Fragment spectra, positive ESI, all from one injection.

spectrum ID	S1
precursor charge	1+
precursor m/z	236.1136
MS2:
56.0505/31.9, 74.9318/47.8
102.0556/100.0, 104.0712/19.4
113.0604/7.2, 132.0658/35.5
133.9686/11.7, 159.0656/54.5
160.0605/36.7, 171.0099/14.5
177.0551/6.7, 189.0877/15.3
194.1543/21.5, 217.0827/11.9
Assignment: Best ion formula, uncertain: C9H18NO6+. Retention 92 s.
Fragment ions: 160.0605 = C6H10NO4+; 159.0656 = C7H11O4+; 132.0658 = C5H10NO3+; 113.0604 = C6H9O2+; 104.0712 = C4H10NO2+; 102.0556 = C4H8NO2+; 56.0505 = C3H6N+

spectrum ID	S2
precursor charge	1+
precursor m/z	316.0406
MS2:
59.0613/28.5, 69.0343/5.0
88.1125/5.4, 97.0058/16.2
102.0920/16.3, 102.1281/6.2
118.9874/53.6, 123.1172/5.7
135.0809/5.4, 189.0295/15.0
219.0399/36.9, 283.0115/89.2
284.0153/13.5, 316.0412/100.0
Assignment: Ion C7H18NaO8P2+, likely [M+Na]+ of C7H18O8P2; structure open. What was isolated is the M+1 isotope of that ion. Retention 104 s.

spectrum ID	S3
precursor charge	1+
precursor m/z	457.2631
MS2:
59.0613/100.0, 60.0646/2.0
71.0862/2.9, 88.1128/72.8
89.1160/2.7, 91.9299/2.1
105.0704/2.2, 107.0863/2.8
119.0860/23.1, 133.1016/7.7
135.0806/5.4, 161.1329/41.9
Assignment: Small ions: 161.1329 C12H17+, 133.1016 C10H13+, 119.0860 C9H11+, 88.1128 C5H14N+, 59.0613 C2H7N2+. Retention 160 s.

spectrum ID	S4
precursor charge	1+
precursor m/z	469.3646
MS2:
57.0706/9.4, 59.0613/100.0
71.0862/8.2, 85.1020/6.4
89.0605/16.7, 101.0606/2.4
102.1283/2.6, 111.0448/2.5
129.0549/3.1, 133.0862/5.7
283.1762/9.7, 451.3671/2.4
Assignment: Best ion formula, uncertain: C26H49N2O5+. This ion alone may not settle the call. Retention 237 s.
Fragment ions: 85.1020 = C6H13+; 71.0862 = C5H11+; 59.0613 = C2H7N2+; 57.0706 = C4H9+

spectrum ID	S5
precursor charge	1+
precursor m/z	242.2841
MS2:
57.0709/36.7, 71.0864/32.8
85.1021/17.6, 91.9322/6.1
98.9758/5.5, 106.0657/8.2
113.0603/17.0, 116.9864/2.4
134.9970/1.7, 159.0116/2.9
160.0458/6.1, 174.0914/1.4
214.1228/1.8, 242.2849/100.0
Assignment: Ion formula C16H36N+; adduct and structure open. Class: Organonitrogen compounds. This scan alone may not settle the call. Retention 253 s.
Fragment ions: 242.2849 = precursor; 85.1021 = C6H13+; 71.0864 = C5H11+; 57.0709 = C4H9+

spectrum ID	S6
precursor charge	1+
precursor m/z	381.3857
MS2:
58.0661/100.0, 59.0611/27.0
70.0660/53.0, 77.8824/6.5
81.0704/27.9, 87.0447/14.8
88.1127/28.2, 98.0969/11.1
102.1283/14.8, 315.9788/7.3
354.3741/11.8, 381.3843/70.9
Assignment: Tentative formulas, best first: C24H49N2O+ (score 0.63, explains 83%). Top candidate: [M+H]+ of C24H48N2O. Under C24H49N2O+: peaks explained: 354.3741 C23H48NO+, 102.1283 C6H16N+, 98.0969 C6H12N+, 88.1127 C5H14N+, 81.0704 C6H9+, 70.0660 C4H8N+, 59.0611 C2H7N2+, 58.0661 C3H8N+. Retention 365 s.

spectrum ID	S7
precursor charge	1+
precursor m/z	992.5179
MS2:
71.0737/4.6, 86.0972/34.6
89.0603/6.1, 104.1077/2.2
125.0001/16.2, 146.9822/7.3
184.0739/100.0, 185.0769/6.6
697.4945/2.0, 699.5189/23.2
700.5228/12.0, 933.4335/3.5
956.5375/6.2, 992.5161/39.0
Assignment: Small ions: 89.0603 C4H9O2+, 86.0972 C5H12N+. Retention 397 s.

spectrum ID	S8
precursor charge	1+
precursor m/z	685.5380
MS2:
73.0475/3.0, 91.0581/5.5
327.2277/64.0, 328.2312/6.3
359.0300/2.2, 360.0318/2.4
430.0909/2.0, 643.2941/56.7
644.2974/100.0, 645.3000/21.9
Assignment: Best ion formula, uncertain: C41H74NaO6+. The call may need more than this one scan. Much of the strong signal is not assigned to this ion. Retention 402 s.

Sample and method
Organism or sample type: Homo sapiens
Mass spectrometer: Q-Exactive
Preparation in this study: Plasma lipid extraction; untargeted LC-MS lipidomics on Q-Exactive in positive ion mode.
Clinical group: early-stage lung cancer
Material: plasma
Method: positive mode LC-MS, Q-Exactive
Dataset: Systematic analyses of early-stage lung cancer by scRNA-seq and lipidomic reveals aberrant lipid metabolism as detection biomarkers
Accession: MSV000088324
